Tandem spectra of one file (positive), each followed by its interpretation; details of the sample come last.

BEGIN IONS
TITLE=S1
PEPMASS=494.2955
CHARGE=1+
97.1012 352 C7H13+
107.0856 288 C8H11+
125.0961 603
133.1012 645 C10H13+
151.1118 454 C10H15O+
189.1122 531 C9H17O4+
227.1279 999 C12H19O4+
245.1380 509 C12H21O5+
253.1432 314 C14H21O4+
459.2588 508 C23H39O9+ (loss of H2O + NH3)
END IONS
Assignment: Tentative composition C23H44NO10+. tR 2.9 min.

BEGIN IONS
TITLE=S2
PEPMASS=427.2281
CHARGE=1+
59.0496 339 C3H7O+
71.0495 41 C4H7O+
81.0700 44 C6H9+
93.0699 68 C7H9+
99.0440 73 C5H7O2+
107.0856 59 C8H11+
123.0806 45
125.0961 70
127.0754 58 C7H11O2+
427.2290 999 C20H36NaO8+ (precursor)
END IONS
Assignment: Likely formula C20H36O8 ([M+Na]+, ion C20H36NaO8+). tR 2.9 min.

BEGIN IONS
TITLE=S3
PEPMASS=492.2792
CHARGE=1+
83.0856 251 C6H11+
125.0961 263
167.1067 396 C10H15O2+
181.1223 276 C11H17O2+
191.1066 273 C12H15O2+
213.1121 999 C11H17O4+
227.1278 766 C12H19O4+
283.1535 343 C15H23O5+
439.2325 381 C23H35O8+ (loss of 2 H2O + NH3)
457.2431 370 C23H37O9+ (loss of H2O + NH3)
END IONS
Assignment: Tentative composition C23H42NO10+. tR 2.9 min.

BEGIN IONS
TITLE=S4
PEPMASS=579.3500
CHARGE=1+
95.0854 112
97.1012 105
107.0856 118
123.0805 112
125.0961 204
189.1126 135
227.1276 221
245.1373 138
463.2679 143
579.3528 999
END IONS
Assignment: Low-mass fragments fit 107.0856 C8H11+, 97.1012 C7H13+, 95.0854 C7H11+. Formula candidates: C30H52NaO9+ 0.23; C32H51O9+ 0.10. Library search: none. tR 2.9 min.

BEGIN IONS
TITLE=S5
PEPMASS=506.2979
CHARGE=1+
97.1012 303 C7H13+
107.0855 235 C8H11+
125.0961 522
163.1118 438 C11H15O+
189.1122 314 C9H17O4+
227.1279 999 C12H19O4+
245.1381 377 C12H21O5+
265.1430 520 C15H21O4+
283.1536 306 C15H23O5+
471.2593 256 C24H39O9+ (loss of H2O + NH3)
END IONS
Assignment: Tentative composition C24H44NO10+. tR 3.0 min.

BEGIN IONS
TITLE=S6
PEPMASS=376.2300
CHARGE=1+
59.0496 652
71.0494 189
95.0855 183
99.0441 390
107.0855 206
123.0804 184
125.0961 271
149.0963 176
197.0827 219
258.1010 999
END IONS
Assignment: Low-mass fragments fit 149.0963 C10H13O+, 107.0855 C8H11+, 99.0441 C5H7O2+, 95.0855 C7H11+, 71.0494 C4H7O+, 59.0496 C3H7O+. Formula: undetermined. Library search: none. tR 3.0 min.

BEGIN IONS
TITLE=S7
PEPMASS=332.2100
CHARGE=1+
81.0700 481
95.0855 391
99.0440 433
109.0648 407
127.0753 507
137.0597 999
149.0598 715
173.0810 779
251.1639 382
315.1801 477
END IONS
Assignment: Low-mass fragments fit 109.0648 C7H9O+, 99.0440 C5H7O2+, 95.0855 C7H11+, 81.0700 C6H9+. Formula: undetermined. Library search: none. tR 3.0 min.

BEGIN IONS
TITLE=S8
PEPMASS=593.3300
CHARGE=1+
59.0496 386 C3H7O+
81.0701 374 C6H9+
119.0856 377 C9H11+
125.0961 700
157.1011 563 C12H13+
213.1122 522 C11H17O4+
217.1229 803 C14H17O2+
227.1277 645 C12H19O4+
245.1381 398 C12H21O5+
593.3296 999 C30H50NaO10+ (precursor)
END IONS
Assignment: Tentative composition C30H50NaO10+. Another ion of the same compound would help confirm this. tR 3.0 min.

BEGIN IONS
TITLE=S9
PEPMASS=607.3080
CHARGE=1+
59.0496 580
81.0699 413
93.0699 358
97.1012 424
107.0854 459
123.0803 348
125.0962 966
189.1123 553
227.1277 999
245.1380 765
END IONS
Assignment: Low-mass fragments fit 107.0854 C8H11+, 97.1012 C7H13+, 93.0699 C7H9+, 81.0699 C6H9+, 59.0496 C3H7O+. Formula candidates: C27H47N2O13+ 0.17; C32H47O11+ 0.12; C30H48NaO11+ 0.09. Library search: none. tR 3.0 min.

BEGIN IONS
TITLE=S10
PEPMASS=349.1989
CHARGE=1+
81.0700 84 C6H9+
93.0699 73 C7H9+
95.0855 111 C7H11+
107.0855 83 C8H11+
109.1012 105 C8H13+
125.0961 138
155.1066 74 C9H15O2+
173.1174 152 C9H17O3+
267.1198 80 C12H20NaO5+ (loss of C6H10)
349.1993 999 C18H30NaO5+ (precursor)
END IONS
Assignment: Tentative composition C18H30NaO5+. tR 3.0 min.

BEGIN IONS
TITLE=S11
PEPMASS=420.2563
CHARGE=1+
95.0855 999 C7H11+
97.1012 236 C7H13+
109.1012 207 C8H13+
123.0804 194
125.0961 489
189.1122 340 C9H17O4+
215.1277 253 C11H19O4+
227.1279 990 C12H19O4+
245.1381 445 C12H21O5+
385.2220 667 C20H33O7+ (loss of H2O + NH3)
END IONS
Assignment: Tentative composition C20H38NO8+. tR 3.0 min.

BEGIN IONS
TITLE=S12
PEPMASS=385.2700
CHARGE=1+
93.0699 454 C7H9+
95.0855 999 C7H11+
97.0648 507 C6H9O+
99.0440 502 C5H7O2+
99.0804 451 C6H11O+
107.0855 520 C8H11+
125.0960 600
133.1011 490 C10H13+
149.0962 464 C10H13O+
275.2001 742 C18H27O2+
END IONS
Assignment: Tentative composition C20H37N2O5+. Another ion of the same compound would help confirm this. tR 3.0 min.

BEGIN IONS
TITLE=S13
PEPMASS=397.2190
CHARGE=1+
55.0547 202 C4H7+
67.0545 235 C5H7+
83.0856 197 C6H11+
97.1012 758 C7H13+
107.0855 280 C8H11+
125.0961 999
171.1016 198 C9H15O3+
189.1121 728 C9H17O4+
227.1279 802
397.2215 398 C16H33N2O9+ (precursor)
END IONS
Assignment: Tentative composition C16H33N2O9+. May be an in-source fragment. tR 3.0 min.

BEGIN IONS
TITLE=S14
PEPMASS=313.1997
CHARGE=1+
67.0546 297 C5H7+
71.0494 292 C4H7O+
71.0858 608 C5H11+
81.0700 463 C6H9+
93.0699 352 C7H9+
95.0855 370 C7H11+
99.0805 895 C6H11O+
107.0855 353 C8H11+
109.1012 999 C8H13+
235.1693 506 C15H23O2+ (loss of C2H6O3)
END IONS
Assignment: Composition C17H29O5+; not identified further. This scan alone may not settle the call. tR 3.0 min.

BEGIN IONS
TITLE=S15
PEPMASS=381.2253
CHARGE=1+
95.0855 117 C7H11+
99.0440 133 C5H7O2+
107.0855 115 C8H11+
109.0648 103 C7H9O+
123.0804 108
125.0960 140
265.1408 789
266.1440 115
323.1829 203
381.2262 999 C21H33O6+ (precursor)
END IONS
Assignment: Tentative composition C21H33O6+. This scan alone may not settle the call. tR 3.0 min.

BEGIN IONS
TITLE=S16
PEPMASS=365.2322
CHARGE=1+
95.0492 55 C6H7O+
95.0856 61 C7H11+
99.0440 72 C5H7O2+
107.0855 98 C8H11+
109.0646 61 C7H9O+
123.0416 80
123.0803 58
125.0961 64
163.1118 54 C11H15O+
365.2302 999 C21H33O5+ (precursor)
END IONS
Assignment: Composition C21H33O5+; not identified further. This scan alone may not settle the call. tR 3.0 min.

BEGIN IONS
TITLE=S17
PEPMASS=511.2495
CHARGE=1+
59.0496 45 C3H7O+
99.0440 55 C5H7O2+
107.0855 58 C8H11+
109.1012 46 C8H13+
125.0962 85
137.0598 191 C8H9O2+
167.0703 49 C9H11O3+
267.1202 302 C12H20NaO5+
323.1462 94 C15H24NaO6+
511.2502 999 C24H40NaO10+ (precursor)
END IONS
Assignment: Tentative composition C24H40NaO10+. tR 3.1 min.

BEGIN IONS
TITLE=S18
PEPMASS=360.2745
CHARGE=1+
81.0700 593 C6H9+
93.0699 619 C7H9+
95.0855 879 C7H11+
99.0440 519 C5H7O2+
107.0855 772 C8H11+
125.0961 721
127.0753 590 C7H11O2+
153.0910 529 C9H13O2+
261.1846 999 C17H25O2+ (loss of C2H13NO3)
279.1949 699 C17H27O3+ (loss of C2H11NO2)
END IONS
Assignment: Composition C19H38NO5+; not identified further. This scan alone may not settle the call. tR 3.1 min.

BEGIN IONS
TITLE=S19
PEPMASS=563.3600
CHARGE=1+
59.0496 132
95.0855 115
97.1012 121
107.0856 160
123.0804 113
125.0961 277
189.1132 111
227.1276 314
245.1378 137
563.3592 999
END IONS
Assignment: Low-mass fragments fit 107.0856 C8H11+, 97.1012 C7H13+, 95.0855 C7H11+, 59.0496 C3H7O+. Formula candidates: C32H51O8+ 0.16. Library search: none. tR 3.1 min.

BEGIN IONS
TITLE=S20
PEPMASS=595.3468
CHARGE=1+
83.0856 415 C6H11+
107.0855 359 C8H11+
111.0804 331 C7H11O+
123.0804 527
125.0961 693
151.0751 349 C9H11O2+
193.1202 347 C10H18NaO2+
227.1277 532 C12H19O4+
379.2095 893 C19H32NaO6+
595.3491 999 C30H52NaO10+ (precursor)
END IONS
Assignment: Tentative composition C30H52NaO10+. This scan alone may not settle the call. tR 3.1 min.

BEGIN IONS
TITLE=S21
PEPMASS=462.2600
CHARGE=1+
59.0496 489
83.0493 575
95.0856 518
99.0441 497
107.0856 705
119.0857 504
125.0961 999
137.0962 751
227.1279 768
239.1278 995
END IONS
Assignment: Low-mass fragments fit 137.0962 C9H13O+, 119.0857 C9H11+, 107.0856 C8H11+, 99.0441 C5H7O2+, 95.0856 C7H11+, 83.0493 C5H7O+, 59.0496 C3H7O+. Formula candidates: C24H36N3O6+ 0.34. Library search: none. tR 3.1 min.

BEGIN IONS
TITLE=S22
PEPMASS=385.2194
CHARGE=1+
67.0546 367 C5H7+
83.0857 350 C6H11+
93.0699 375 C7H9+
95.0855 999 C7H11+
99.0441 646 C5H7O2+
107.0856 432 C8H11+
109.1012 427 C8H13+
111.0805 348 C7H11O+
123.0805 414
125.0961 676
END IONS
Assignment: Tentative composition C20H33O7+. Another ion of the same compound would help confirm this. tR 3.1 min.

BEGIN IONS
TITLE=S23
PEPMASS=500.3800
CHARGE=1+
57.0340 66 C3H5O+
59.0496 999 C3H7O+
99.0441 61 C5H7O2+
107.0855 47 C8H11+
117.0910 402 C6H13O2+
125.0961 53
149.0962 39
175.1330 139 C9H19O3+
233.1744 47 C12H25O4+
447.3485 38
END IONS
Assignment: [M+NH4]+ of C24H50O9; best candidate, uncertain: PPG (8), CC(O)COC(C)COC(C)COC(C)COC(C)COC(C)COC(C)COC(C)CO. Likely class: Organooxygen compounds. tR 3.1 min.
Chance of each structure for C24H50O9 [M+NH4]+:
- PPG (8), CC(O)COC(C)COC(C)COC(C)COC(C)COC(C)COC(C)COC(C)CO: 0.68
- CC(O)COC(C)COC(C)COC(C)COCC(C)OCC(C)OCC(C)OCC(C)O: 0.06
- not listed: 0.26

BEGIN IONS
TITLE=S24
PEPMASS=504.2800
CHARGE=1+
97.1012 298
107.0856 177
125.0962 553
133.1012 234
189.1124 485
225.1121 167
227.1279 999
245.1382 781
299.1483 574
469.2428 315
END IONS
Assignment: Mass differences fit H2O + NH3 to 469.2428. Formula candidates: C24H42NO10+ 0.82. Top candidate: [M+NH4]+ of C24H38O10. Assuming C24H42NO10+: fragment formulas: 469.2428 C24H37O9+, 299.1483 C15H23O6+, 245.1382 C12H21O5+, 227.1279 C12H19O4+, 225.1121 C12H17O4+, 189.1124 C9H17O4+, 133.1012 C10H13+, 107.0856 C8H11+, 97.1012 C7H13+. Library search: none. tR 3.1 min.

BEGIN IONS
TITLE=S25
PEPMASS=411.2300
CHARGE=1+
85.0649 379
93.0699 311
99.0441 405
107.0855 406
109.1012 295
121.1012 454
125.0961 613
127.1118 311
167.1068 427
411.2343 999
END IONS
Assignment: Low-mass fragments fit 127.1118 C8H15O+, 109.1012 C8H13+, 107.0855 C8H11+, 99.0441 C5H7O2+, 93.0699 C7H9+, 85.0649 C5H9O+. Formula candidates: C21H35N2O4S+ 0.14; C29H31O2+ 0.09. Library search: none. tR 3.1 min.

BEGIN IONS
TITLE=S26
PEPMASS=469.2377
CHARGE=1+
97.1012 156 C7H13+
99.0441 113 C5H7O2+
107.0855 109 C8H11+
125.0962 240
133.1012 97 C10H13+
189.1119 119 C9H17O4+
211.0942 144 C9H16NaO4+
225.1104 154 C10H18NaO4+
281.1359 126 C13H22NaO5+
469.2401 999 C22H38NaO9+ (precursor)
END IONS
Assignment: Tentative composition C22H38NaO9+. tR 3.1 min.

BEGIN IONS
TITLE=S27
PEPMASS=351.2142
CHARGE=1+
81.0700 66 C6H9+
93.0699 70 C7H9+
95.0855 76 C7H11+
99.0441 97 C5H7O2+
107.0856 83 C8H11+
109.0648 73 C7H9O+
109.1012 68 C8H13+
123.0805 70
125.0961 81
351.2151 999 C20H31O5+ (precursor)
END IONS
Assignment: Likely formula C20H30O5 ([M+H]+, ion C20H31O5+). tR 3.1 min.

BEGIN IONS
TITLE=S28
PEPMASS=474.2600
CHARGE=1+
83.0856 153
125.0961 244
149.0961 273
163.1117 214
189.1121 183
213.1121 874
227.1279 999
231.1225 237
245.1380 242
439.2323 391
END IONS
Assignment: Low-mass fragments fit 149.0961 C10H13O+, 83.0856 C6H11+. Formula: undetermined. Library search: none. tR 3.1 min.

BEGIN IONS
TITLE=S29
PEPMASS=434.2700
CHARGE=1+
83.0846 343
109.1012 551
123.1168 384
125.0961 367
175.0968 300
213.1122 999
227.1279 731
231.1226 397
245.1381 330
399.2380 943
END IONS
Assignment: Low-mass fragments fit 123.1168 C9H15+, 109.1012 C8H13+. Formula: undetermined. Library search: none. tR 3.2 min.

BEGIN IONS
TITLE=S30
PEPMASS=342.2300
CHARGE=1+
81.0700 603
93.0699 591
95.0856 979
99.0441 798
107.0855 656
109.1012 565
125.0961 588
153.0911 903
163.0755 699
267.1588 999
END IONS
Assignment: Low-mass fragments fit 109.1012 C8H13+, 107.0855 C8H11+, 99.0441 C5H7O2+, 95.0856 C7H11+, 93.0699 C7H9+, 81.0700 C6H9+. Formula: undetermined. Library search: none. tR 3.2 min.

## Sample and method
Sample origin: Homo sapiens
Mass spectrometer: Q Exactive
Method: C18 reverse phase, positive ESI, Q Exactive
Extract: ethanol-water (9:1)
Time: day 3
Material: oral cavity swab
Tags: SEED, untargeted metabolomics, fecal
